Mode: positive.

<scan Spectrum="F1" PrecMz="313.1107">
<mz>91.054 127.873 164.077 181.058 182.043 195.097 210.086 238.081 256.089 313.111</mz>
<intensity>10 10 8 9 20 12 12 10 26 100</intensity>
<ion>"C7H7+" "" "" "C6H10N2NaO3+" "C6H9NNaO4+" "C6H15N2O5+" "" "C8H13N3NaO4+ (loss of C2H5NO2)" "C8H15N3NaO5+ (loss of C2H3NO)" "C10H18N4NaO6+ precursor"</ion>
</scan>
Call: Best ion formula, uncertain: C10H18N4NaO6+. A better scan would help confirm this. (p = 0.68). It comes off at 60.9 min.
Chance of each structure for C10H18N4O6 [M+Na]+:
- NC(=O)CN(CCN(CC(N)=O)CC(=O)O)CC(=O)O (9%)
- Ser-Asn-Ala, CC(NC(=O)C(CC(N)=O)NC(=O)C(N)CO)C(=O)O (4%)
- not listed (87%)

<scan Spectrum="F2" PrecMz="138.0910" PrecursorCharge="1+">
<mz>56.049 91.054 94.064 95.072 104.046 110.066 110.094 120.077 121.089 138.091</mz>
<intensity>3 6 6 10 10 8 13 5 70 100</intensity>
<ion>"C3H6N+ (loss of C5H6O)" "C7H7+ (loss of CH5NO)" "C6H8N+ (loss of C2H4O)" "" "" "" "" "" "" "C8H12NO+ precursor"</ion>
</scan>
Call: Likely formula C8H11NO ([M+H]+, ion C8H12NO+). (p = 0.72). It comes off at 60.9 min.
Chance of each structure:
- 2,4,6-Trimethylpyridine 1-oxide, Cc1cc(C)[n+]([O-])c(C)c1 as [M+H]+ (25%)
- 1-hydroxy-2,4,5-trimethylpyridin-1-ium, Cc1cc(C)[n+](O)cc1C as [M]+ (13%)
- 1-hydroxy-2,3,6-trimethylpyridin-1-ium, Cc1ccc(C)[n+](O)c1C as [M]+ (9%)
- 1-hydroxy-2,3,4-trimethylpyridin-1-ium, Cc1cc[n+](O)c(C)c1C as [M]+ (7%)
- 2,3,5-trimethyl-1-oxidopyridin-1-ium, Cc1cc(C)c(C)[n+]([O-])c1 as [M+H]+ (4%)
- not listed (42%)

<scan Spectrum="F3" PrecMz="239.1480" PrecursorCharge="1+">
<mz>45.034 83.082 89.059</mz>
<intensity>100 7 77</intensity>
<ion>"C2H5O+" "" "C4H9O2+"</ion>
</scan>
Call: Tentatively pentaethylene glycol, OCCOCCOCCOCCOCCO (C10H22O6, [M+H]+). Class: Organooxygen compounds. (p = 0.61). It comes off at 60.9 min.
Chance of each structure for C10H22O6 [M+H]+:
- pentaethylene glycol, OCCOCCOCCOCCOCCO (61%)
- not listed (39%)

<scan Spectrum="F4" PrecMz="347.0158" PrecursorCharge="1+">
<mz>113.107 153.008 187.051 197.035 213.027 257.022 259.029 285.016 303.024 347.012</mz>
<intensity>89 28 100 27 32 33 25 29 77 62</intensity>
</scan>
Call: Low-mass fragments fit 113.107 C6H13N2+. Formula: undetermined. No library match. It comes off at 60.8 min.

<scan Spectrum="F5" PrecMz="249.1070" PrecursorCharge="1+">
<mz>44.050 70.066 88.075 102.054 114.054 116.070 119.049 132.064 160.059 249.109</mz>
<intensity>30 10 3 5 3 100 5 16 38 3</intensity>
<ion>"C2H6N+" "C4H8N+" "" "C4H8NO2+" "" "C5H10NO2+" "C8H7O+" "" "C6H10NO4+ (loss of C3H7NO2)" "C9H17N2O6+ precursor"</ion>
</scan>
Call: Tentatively 2-[2-[bis(carboxymethyl)amino]ethyl-methylamino]acetic acid, CN(CCN(CC(=O)O)CC(=O)O)CC(=O)O or a related isomer (C9H16N2O6, [M+H]+). Class: Carboxylic acids and derivatives. (p = 0.51). It comes off at 60.4 min.
Chance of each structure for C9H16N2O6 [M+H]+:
- 2-[2-[bis(carboxymethyl)amino]ethyl-methylamino]acetic acid, CN(CCN(CC(=O)O)CC(=O)O)CC(=O)O (30%)
- CC(NCCN(CC(=O)O)CC(=O)O)C(=O)O (in silico) (6%)
- not listed (64%)

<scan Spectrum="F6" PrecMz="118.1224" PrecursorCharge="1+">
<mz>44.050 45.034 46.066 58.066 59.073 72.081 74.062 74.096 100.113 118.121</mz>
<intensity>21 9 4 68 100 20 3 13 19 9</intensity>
<ion>"C2H6N+ (loss of C4H10O)" "C2H5O+ (loss of C4H11N)" "" "C3H8N+ (loss of C3H8O)" "" "C4H10N+ (loss of C2H6O)" "" "C4H12N+ (loss of C2H4O)" "C6H14N+ (loss of H2O)" "C6H16NO+ precursor"</ion>
</scan>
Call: Likely N,N-Diethylethanolamine, CCN(CC)CCO (C6H15NO, [M+H]+). Class: Organonitrogen compounds. (p = 0.80). It comes off at 60.4 min.
Chance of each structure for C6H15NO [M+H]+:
- N,N-Diethylethanolamine, CCN(CC)CCO (80%)
- not listed (20%)

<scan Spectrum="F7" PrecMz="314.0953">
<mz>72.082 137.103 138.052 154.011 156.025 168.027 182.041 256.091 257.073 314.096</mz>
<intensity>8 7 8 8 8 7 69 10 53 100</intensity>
<ion>"C4H10N+" "" "C5H9NNaO2+" "C4H5NNaO4+" "" "C5H7NNaO4+" "" "" "C8H14N2NaO6+ (loss of C2H3NO)" "C10H17N3NaO7+ precursor"</ion>
</scan>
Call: Tentatively NC(=O)CN(CCN(CC(=O)O)CC(=O)O)CC(=O)O (C10H17N3O7, [M+Na]+). Class: Carboxylic acids and derivatives. (p = 0.53). It comes off at 60.7 min.
Chance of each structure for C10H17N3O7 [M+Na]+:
- NC(=O)CN(CCN(CC(=O)O)CC(=O)O)CC(=O)O (53%)
- O=C(O)CNC(=O)CNCCN(CC(=O)O)CC(=O)O (in silico) (4%)
- not listed (43%)

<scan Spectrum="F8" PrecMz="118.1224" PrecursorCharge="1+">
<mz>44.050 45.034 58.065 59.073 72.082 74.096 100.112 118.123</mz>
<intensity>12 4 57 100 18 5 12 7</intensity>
<ion>"C2H6N+ (loss of C4H10O)" "C2H5O+ (loss of C4H11N)" "C3H8N+ (loss of C3H8O)" "" "C4H10N+ (loss of C2H6O)" "C4H12N+ (loss of C2H4O)" "C6H14N+ (loss of H2O)" "C6H16NO+ precursor"</ion>
</scan>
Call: Likely N,N-Diethylethanolamine, CCN(CC)CCO (C6H15NO, [M+H]+). Class: Organonitrogen compounds. (p = 0.80). It comes off at 60.9 min.
Chance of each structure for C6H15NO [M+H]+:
- N,N-Diethylethanolamine, CCN(CC)CCO (80%)
- not listed (20%)

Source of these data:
Organism: Homo sapiens
Acquired on: 6545 Q-TOF LC/MS
Study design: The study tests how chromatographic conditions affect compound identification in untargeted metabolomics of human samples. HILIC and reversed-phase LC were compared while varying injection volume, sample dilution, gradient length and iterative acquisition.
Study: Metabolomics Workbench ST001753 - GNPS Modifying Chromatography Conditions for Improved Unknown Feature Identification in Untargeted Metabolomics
